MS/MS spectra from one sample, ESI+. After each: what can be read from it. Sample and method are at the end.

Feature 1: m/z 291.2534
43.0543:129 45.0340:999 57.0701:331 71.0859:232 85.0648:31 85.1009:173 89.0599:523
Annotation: Likely 2-[2-(2-decoxyethoxy)ethoxy]ethanol, CCCCCCCCCCOCCOCCOCCO or a close isomer (C16H34O4, [M+H]+). (p = 0.71).
Assigned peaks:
  85.1009: C6H13+
  71.0859: C5H11+
  57.0701: C4H9+
  45.0340: C2H5O+
  43.0543: C3H7+
Ranked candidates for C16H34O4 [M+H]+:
  2-[2-(2-decoxyethoxy)ethoxy]ethanol, CCCCCCCCCCOCCOCCOCCO: 71%
  none of these: 29%

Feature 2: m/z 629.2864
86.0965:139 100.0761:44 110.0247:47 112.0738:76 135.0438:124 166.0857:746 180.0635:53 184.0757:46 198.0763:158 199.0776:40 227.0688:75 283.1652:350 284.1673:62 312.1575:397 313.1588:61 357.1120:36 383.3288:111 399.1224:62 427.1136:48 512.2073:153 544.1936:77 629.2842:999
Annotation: Low-mass fragments fit 100.0761 C5H10NO+, 86.0965 C5H12N+. No confident formula. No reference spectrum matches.

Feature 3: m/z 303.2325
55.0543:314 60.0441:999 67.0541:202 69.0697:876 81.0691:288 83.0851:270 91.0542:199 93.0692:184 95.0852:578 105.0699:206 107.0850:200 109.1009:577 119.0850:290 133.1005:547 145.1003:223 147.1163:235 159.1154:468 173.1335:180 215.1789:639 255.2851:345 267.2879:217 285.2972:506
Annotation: Tentative composition C20H31O2+. (p = 0.56).
Assigned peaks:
  215.1789: C16H23+
  147.1163: C11H15+
  145.1003: C11H13+
  133.1005: C10H13+
  119.0850: C9H11+
  109.1009: C8H13+
  107.0850: C8H11+
  105.0699: C8H9+
  95.0852: C7H11+
  93.0692: C7H9+
  91.0542: C7H7+
  83.0851: C6H11+
  81.0691: C6H9+
  69.0697: C5H9+
  67.0541: C5H7+
  55.0543: C4H7+

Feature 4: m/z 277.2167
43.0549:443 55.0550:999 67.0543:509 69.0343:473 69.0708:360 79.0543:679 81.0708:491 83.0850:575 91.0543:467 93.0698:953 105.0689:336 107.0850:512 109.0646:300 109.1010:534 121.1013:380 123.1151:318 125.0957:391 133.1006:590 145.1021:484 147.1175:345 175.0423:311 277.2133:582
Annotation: Low-mass fragments fit 133.1006 C10H13+, 125.0957 C8H13O+, 121.1013 C9H13+, 109.1010 C8H13+, 109.0646 C7H9O+, 107.0850 C8H11+, 93.0698 C7H9+, 91.0543 C7H7+, 83.0850 C6H11+, 79.0543 C6H7+, 67.0543 C5H7+. Commonly read as 91.0543 (benzyl or tropylium), though other structures fit. No confident formula. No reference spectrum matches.

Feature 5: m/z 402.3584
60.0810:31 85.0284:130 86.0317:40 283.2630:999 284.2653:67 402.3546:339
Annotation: Tentative composition C23H48NO4+. (p = 0.63).
Assigned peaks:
  402.3546: C23H48NO4+ (precursor)
  283.2630: C18H35O2+
  85.0284: C4H5O2+

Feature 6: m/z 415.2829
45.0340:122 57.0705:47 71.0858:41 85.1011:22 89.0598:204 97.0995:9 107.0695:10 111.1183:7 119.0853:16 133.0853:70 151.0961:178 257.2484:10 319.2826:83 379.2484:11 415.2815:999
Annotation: Tentative composition C24H40NaO4+. (p = 0.67).
Assigned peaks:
  415.2815: C24H40NaO4+ (precursor)
  151.0961: C6H15O4+
  119.0853: C9H11+
  107.0695: C4H11O3+
  85.1011: C6H13+
  71.0858: C5H11+
  57.0705: C4H9+
  45.0340: C2H5O+

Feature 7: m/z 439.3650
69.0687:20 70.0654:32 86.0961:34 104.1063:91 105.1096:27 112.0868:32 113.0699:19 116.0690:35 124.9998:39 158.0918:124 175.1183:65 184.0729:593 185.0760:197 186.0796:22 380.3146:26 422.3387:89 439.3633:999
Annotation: Low-mass fragments fit 158.0918 C6H12N3O2+, 112.0868 C5H10N3+, 104.1063 C5H14NO+, 86.0961 C5H12N+, 70.0654 C4H8N+. Commonly read as 104.1063 (choline), though other structures fit. No confident formula. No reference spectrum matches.

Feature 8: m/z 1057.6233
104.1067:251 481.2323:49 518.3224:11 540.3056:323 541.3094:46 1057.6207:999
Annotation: The ion is C52H96N2NaO14P2+. This ion alone may not settle the call.

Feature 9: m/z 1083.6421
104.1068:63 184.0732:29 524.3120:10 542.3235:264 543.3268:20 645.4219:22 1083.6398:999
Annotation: Tentative composition C56H97N2O14P2+.

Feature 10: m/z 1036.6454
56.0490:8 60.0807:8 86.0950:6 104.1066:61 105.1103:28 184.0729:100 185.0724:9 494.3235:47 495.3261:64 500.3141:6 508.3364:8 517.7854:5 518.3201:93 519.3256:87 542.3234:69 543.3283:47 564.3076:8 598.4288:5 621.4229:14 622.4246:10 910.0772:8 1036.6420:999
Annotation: Low-mass fragments fit 104.1066 C5H14NO+, 60.0807 C3H10N+, 56.0490 C3H6N+. Commonly read as 104.1066 (choline), though other structures fit. No confident formula. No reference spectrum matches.

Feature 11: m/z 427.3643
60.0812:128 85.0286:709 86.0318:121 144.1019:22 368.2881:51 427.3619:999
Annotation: Low-mass fragments fit 85.0286 C4H5O2+, 60.0812 C3H10N+. Commonly read as 85.0286 (the acylcarnitine marker), though other structures fit. Tentative formulas, best first: C23H47N4O3+, score 0.10. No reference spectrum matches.

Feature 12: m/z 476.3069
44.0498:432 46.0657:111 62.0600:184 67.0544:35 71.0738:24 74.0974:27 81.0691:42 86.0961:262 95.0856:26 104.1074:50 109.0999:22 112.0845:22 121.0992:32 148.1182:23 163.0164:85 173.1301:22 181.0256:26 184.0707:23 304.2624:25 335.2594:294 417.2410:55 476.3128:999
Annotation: Low-mass fragments fit 104.1074 C5H14NO+, 95.0856 C7H11+, 86.0961 C5H12N+, 81.0691 C6H9+, 67.0544 C5H7+, 62.0600 C2H8NO+, 46.0657 C2H8N+, 44.0498 C2H6N+. No confident formula. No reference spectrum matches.

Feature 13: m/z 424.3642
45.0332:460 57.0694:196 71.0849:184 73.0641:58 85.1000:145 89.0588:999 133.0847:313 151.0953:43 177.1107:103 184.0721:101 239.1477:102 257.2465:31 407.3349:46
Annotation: Tentatively Laureth-5, CCCCCCCCCCCCOCCOCCOCCOCCOCCO or a related isomer (C22H46O6, [M+NH4]+). Class: Organooxygen compounds. (p = 0.67).
Assigned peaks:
  407.3349: C22H47O6+
  239.1477: C10H23O6+
  151.0953: C6H15O4+
  73.0641: C4H9O+
  71.0849: C5H11+
  57.0694: C4H9+
  45.0332: C2H5O+
Ranked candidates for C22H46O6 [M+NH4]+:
  Laureth-5, CCCCCCCCCCCCOCCOCCOCCOCCOCCO: 67%
  CCCCCC(C)CCCCCOCCOCCOCCOCCOCCO: 7%
  CCCCCCCCC(C)CCOCCOCCOCCOCCOCCO: 6%
  CCCCCCC(C)CCCCOCCOCCOCCOCCOCCO: 3%
  none of these: 17%

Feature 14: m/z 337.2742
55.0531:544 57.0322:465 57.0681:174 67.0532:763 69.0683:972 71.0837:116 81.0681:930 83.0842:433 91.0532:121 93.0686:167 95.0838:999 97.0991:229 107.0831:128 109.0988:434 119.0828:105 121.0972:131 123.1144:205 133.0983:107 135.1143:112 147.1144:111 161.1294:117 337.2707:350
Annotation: Tentative composition C21H37O3+. This spectrum alone may not be enough to confirm it. Some main peaks are unassigned, so the spectrum may be mixed.

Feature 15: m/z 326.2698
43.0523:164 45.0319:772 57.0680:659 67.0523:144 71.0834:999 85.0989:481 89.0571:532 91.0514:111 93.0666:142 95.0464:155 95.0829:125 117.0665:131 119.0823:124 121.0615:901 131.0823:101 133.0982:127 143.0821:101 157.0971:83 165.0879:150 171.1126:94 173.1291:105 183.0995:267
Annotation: Tentative composition C19H36NO3+. This spectrum alone may not be enough to confirm it. Some main peaks are unassigned, so the spectrum may be mixed.

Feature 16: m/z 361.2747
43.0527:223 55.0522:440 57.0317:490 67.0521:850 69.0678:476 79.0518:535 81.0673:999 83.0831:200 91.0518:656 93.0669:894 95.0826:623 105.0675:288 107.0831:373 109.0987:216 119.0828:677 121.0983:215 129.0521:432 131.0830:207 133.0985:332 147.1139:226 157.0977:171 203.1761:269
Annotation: No confident formula. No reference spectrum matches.

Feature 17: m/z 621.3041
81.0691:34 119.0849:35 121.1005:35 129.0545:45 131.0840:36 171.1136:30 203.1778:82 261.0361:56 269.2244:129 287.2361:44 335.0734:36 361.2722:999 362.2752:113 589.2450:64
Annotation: Tentatively the lipid LPI 20:4 (C29H49O12P, [M+H]+). (p = 0.61).
Assigned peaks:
  361.2722: C23H37O3+
  287.2361: C20H31O+
  261.0361: C6H14O9P+
  129.0545: C6H9O3+

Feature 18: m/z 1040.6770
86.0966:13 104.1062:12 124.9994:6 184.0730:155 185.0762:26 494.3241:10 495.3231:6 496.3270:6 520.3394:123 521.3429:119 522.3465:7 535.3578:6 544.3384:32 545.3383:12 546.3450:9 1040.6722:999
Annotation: Low-mass fragments fit 104.1062 C5H14NO+, 86.0966 C5H12N+. No confident formula. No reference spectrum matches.

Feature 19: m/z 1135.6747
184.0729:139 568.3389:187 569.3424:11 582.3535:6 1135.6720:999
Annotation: Tentative composition C60H101N2O14P2+.

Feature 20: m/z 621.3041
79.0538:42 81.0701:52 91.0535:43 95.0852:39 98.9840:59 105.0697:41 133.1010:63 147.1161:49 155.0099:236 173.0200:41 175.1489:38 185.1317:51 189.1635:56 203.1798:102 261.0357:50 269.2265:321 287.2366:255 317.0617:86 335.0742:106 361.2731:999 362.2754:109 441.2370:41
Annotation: Likely the lipid LPI 20:4 (C29H49O12P, [M+H]+). (p = 0.86).
Assigned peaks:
  361.2731: C23H37O3+
  335.0742: C9H20O11P+
  317.0617: C9H18O10P+
  287.2366: C20H31O+
  269.2265: C20H29+
  261.0357: C6H14O9P+
  203.1798: C15H23+
  189.1635: C14H21+
  185.1317: C14H17+
  173.0200: C3H10O6P+
  155.0099: C3H8O5P+
  147.1161: C11H15+
  133.1010: C10H13+
  105.0697: C8H9+
  98.9840: H4O4P+
  91.0535: C7H7+
  81.0701: C6H9+
  79.0538: C6H7+

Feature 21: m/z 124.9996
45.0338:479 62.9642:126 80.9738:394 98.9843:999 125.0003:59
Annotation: Likely formula C2H5O4P ([M+H]+, ion C2H6O4P+). (p = 0.74).
Assigned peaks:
  125.0003: C2H6O4P+ (precursor)
  98.9843: H4O4P+
  80.9738: H2O3P+
  45.0338: C2H5O+
Ranked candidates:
  O=P1(O)OCCO1 as [M+H]+: 39%
  2-Hydroxyethyl phosphate, O=P(O)(O)OCCO as [M+H-H2O]+: 8%
  none of these: 53%

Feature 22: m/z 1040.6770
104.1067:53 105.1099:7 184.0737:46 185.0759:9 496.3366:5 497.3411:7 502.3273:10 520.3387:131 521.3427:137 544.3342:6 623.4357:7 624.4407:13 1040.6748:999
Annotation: Tentative composition C52H101N2O14P2+. The selected precursor is its M+1 isotope peak.

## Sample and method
Organism: Homo sapiens
MS platform: 6545 Q-TOF LC/MS
Sample: dose: 10 uL injection
Project: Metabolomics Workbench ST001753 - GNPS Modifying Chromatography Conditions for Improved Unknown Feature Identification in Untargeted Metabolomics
